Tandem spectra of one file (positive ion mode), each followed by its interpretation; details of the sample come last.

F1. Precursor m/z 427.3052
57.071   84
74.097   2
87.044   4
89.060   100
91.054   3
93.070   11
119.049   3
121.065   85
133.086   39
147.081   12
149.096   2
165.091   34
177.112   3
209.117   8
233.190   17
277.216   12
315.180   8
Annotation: Tentatively CC(C)(C)CC(C)(C)c1ccc(OCCOCCOCCOCCOCCO)cc1 (C24H42O6, [M+H]+). Confidence 0.70. Eluted at 603 s.
Peak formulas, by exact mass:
  57.071 C4H9+
  87.044 C4H7O2+
  93.070 C7H9+
  121.065 C8H9O+
  147.081 C10H11O+
  165.091 C10H13O2+
  209.117 C12H17O3+
  233.190 C16H25O+
  277.216 C18H29O2+
  315.180 C16H27O6+
Possible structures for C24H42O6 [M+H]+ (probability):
  0.70 CC(C)(C)CC(C)(C)c1ccc(OCCOCCOCCOCCOCCO)cc1
  0.30 something else

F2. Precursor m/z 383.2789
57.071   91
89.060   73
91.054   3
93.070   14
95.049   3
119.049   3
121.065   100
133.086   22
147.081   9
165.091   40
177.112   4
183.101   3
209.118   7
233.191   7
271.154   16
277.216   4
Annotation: [M+H]+ of C22H38O5, probably Triton X-45(n=4), CC(C)(C)CC(C)(C)c1ccc(OCCOCCOCCOCCO)cc1. Confidence 0.77. Eluted at 603 s.
Peak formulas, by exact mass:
  57.071 C4H9+ from *C(C)(C)C
  93.070 C7H9+
  121.065 C8H9O+
  147.081 C10H11O+
  165.091 C10H13O2+
  209.118 C12H17O3+
  233.191 C16H25O+ from *CCOc1ccc(C(C)(C)CC(C)(C)C)cc1
  271.154 C14H23O5+ from *c1ccc(OCCOCCOCCOCCO)cc1
  277.216 C18H29O2+ from *CCOCCOc1ccc(C(C)(C)CC(C)(C)C)cc1
Possible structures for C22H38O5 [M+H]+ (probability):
  0.77 Triton X-45(n=4), CC(C)(C)CC(C)(C)c1ccc(OCCOCCOCCOCCO)cc1
  0.23 something else

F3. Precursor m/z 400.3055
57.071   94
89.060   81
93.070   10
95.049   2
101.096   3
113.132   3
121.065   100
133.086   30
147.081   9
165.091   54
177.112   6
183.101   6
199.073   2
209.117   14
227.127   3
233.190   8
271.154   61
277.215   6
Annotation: [M+NH4]+ of C22H38O5, probably Triton X-45(n=4), CC(C)(C)CC(C)(C)c1ccc(OCCOCCOCCOCCO)cc1. Confidence 0.79. Eluted at 604 s.
Peak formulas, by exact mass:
  57.071 C4H9+ from *C(C)(C)C
  93.070 C7H9+
  121.065 C8H9O+
  147.081 C10H11O+
  165.091 C10H13O2+
  209.117 C12H17O3+
  271.154 C14H23O5+ from *c1ccc(OCCOCCOCCOCCO)cc1
Possible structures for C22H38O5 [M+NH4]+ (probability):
  0.79 Triton X-45(n=4), CC(C)(C)CC(C)(C)c1ccc(OCCOCCOCCOCCO)cc1
  0.21 something else

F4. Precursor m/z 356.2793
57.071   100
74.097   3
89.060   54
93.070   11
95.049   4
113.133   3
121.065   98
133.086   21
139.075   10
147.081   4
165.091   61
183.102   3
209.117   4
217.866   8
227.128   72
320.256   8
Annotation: [M+NH4]+ of C20H34O4, probably CC(C)(C)CC(C)(C)c1ccc(OCCOCCOCCO)cc1. Likely class: Benzene and substituted derivatives. Confidence 0.73. Eluted at 604 s.
Peak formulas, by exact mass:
  57.071 C4H9+ from *C(C)(C)C
  93.070 C7H9+
  121.065 C8H9O+
  139.075 C8H11O2+
  165.091 C10H13O2+
  227.128 C12H19O4+ from *c1ccc(OCCOCCOCCO)cc1
Possible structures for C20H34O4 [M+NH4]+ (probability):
  0.73 CC(C)(C)CC(C)(C)c1ccc(OCCOCCOCCO)cc1
  0.27 something else

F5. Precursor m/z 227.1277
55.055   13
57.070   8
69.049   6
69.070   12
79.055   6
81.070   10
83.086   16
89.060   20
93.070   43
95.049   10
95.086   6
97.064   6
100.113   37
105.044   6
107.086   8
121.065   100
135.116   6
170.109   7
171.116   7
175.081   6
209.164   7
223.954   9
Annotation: Tentatively 2-[2-(2-phenoxyethoxy)ethoxy]ethanol, OCCOCCOCCOc1ccccc1 (C12H18O4, [M+H]+). Confidence 0.60. Eluted at 605 s.
Peak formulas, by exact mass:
  55.055 C4H7+
  57.070 C4H9+
  69.070 C5H9+
  79.055 C6H7+
  81.070 C6H9+
  83.086 C6H11+
  89.060 C4H9O2+
  93.070 C7H9+
  95.049 C6H7O+
  95.086 C7H11+
  97.064 C6H9O+
  107.086 C8H11+
  121.065 C8H9O+
Possible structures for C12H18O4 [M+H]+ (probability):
  0.60 2-[2-(2-phenoxyethoxy)ethoxy]ethanol, OCCOCCOCCOc1ccccc1
  0.40 something else

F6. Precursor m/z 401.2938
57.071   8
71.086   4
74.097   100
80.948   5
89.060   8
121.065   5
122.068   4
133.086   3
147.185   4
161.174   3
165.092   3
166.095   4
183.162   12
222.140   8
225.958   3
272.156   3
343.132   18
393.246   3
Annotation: Fragments with one fitting formula: 89.060 C4H9O2+, 74.097 C4H12N+. Eluted at 606 s.

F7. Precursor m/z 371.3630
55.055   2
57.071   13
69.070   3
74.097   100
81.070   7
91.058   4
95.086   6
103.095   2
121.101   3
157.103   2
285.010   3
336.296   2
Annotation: Best ion formula, uncertain: C22H47N2O2+. Confidence 0.86. Eluted at 609 s.
Peak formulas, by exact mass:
  57.071 C4H9+
  74.097 C4H12N+
  81.070 C6H9+
  95.086 C7H11+

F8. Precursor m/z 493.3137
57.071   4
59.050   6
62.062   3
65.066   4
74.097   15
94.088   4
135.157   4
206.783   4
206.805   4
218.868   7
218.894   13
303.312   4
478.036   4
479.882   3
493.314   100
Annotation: Ion formula C26H46NaO7+; adduct and structure open. Another ion of the same compound would help confirm this. Eluted at 612 s.

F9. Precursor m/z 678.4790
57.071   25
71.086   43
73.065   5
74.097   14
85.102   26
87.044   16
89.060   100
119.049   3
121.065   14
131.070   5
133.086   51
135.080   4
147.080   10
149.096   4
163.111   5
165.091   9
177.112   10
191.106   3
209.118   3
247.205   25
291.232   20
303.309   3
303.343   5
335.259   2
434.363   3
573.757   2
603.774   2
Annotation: Tentatively CC(C)CCCCCCc1ccc(OCCOCCOCCOCCOCCOCCOCCOCCOCCOCCO)cc1 or a related isomer (C35H64O11, [M+NH4]+). Confidence 0.52. Eluted at 615 s.
Peak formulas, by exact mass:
  57.071 C4H9+
  71.086 C5H11+
  73.065 C4H9O+
  85.102 C6H13+
  87.044 C4H7O2+
  89.060 C4H9O2+
  121.065 C8H9O+
  131.070 C6H11O3+
  133.086 C6H13O3+
  147.080 C10H11O+
  163.111 C11H15O+
  165.091 C10H13O2+
  177.112 C8H17O4+
  291.232 C19H31O2+
Possible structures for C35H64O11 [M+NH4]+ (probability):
  0.29 CCCCCCCCCc1ccc(OCCOCCOCCOCCOCCOCCOCCOCCOCCOCCO)cc1
  0.14 CCCCCCC(C)(C)c1ccc(OCCOCCOCCOCCOCCOCCOCCOCCOCCOCCO)cc1
  0.06 CC(C)C(C)CC(C)(C)c1ccc(OCCOCCOCCOCCOCCOCCOCCOCCOCCOCCO)cc1
  0.03 CC(C)CCCCCCc1ccc(OCCOCCOCCOCCOCCOCCOCCOCCOCCOCCO)cc1
  0.48 something else

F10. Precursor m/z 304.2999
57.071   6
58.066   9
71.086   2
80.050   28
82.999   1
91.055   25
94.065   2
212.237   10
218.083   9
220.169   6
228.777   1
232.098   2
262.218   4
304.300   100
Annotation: Tentatively Benzododecinium, CCCCCCCCCCCC[N+](C)(C)Cc1ccccc1 or a related isomer (C21H38N, [M]+). Confidence 0.68. Eluted at 615 s.
Peak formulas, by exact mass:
  57.071 C4H9+
  58.066 C3H8N+
  71.086 C5H11+
  80.050 C5H6N+
  91.055 C7H7+
  94.065 C6H8N+
  212.237 C14H30N+
  304.300 C21H38N+ (precursor)
Possible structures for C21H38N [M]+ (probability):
  0.68 Benzododecinium, CCCCCCCCCCCC[N+](C)(C)Cc1ccccc1
  0.06 Cetylpyridinium, CCCCCCCCCCCCCCCC[n+]1ccccc1
  0.26 something else

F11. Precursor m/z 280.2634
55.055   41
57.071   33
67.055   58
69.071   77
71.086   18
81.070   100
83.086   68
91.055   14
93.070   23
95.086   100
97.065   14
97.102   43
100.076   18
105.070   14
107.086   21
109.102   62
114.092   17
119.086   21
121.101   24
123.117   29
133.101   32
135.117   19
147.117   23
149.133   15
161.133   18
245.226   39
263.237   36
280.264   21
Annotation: Tentatively the lipid FA 18:2 amide (C18H33NO, [M+H]+). Confidence 0.66. Eluted at 616 s.
Peak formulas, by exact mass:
  55.055 C4H7+
  57.071 C4H9+
  67.055 C5H7+
  69.071 C5H9+
  71.086 C5H11+
  81.070 C6H9+
  83.086 C6H11+
  91.055 C7H7+
  93.070 C7H9+
  95.086 C7H11+
  97.065 C6H9O+
  97.102 C7H13+
  100.076 C5H10NO+
  105.070 C8H9+
  107.086 C8H11+
  109.102 C8H13+
  114.092 C6H12NO+
  119.086 C9H11+
  121.101 C9H13+
  123.117 C9H15+
  133.101 C10H13+
  135.117 C10H15+
  147.117 C11H15+
  149.133 C11H17+
  245.226 C18H29+
  263.237 C18H31O+
  280.264 C18H34NO+ (precursor)

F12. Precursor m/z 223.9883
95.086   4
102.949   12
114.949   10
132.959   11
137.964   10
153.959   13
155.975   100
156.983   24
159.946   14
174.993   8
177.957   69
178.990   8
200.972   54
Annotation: Likely inorganic or metal-containing ion. Confidence 0.80. Eluted at 616 s.

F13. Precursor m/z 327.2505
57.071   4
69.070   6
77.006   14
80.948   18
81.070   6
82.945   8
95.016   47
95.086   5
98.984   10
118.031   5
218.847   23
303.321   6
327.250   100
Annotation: Ion formula C17H36NaO4+; adduct and structure open. Another ion of the same compound would help confirm this. Eluted at 617 s.

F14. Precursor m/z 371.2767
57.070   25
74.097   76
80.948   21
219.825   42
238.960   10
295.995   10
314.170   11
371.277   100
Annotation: Ion formula C19H40NaO5+; adduct and structure open. Another ion of the same compound would help confirm this. Eluted at 617 s.

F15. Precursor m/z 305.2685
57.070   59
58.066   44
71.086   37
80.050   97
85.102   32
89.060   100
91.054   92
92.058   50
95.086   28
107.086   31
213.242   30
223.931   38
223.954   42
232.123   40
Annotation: Best ion formula, uncertain: C17H37O4+. Confidence 0.68. Eluted at 617 s.
Peak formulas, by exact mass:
  57.070 C4H9+
  71.086 C5H11+
  85.102 C6H13+
  91.054 C7H7+
  95.086 C7H11+
  107.086 C8H11+
Possible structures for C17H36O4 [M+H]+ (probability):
  0.38 2-[2-(2-undecoxyethoxy)ethoxy]ethanol, CCCCCCCCCCCOCCOCCOCCO
  0.62 something else

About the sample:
Source given for the study: environmental samples
Instrument: Q Exactive
Preparation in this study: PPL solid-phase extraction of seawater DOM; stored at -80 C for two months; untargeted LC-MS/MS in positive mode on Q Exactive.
Method: LC-MS/MS positive mode, Q Exactive
Material: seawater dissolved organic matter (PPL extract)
Setting: shipboard incubation experiment
Study: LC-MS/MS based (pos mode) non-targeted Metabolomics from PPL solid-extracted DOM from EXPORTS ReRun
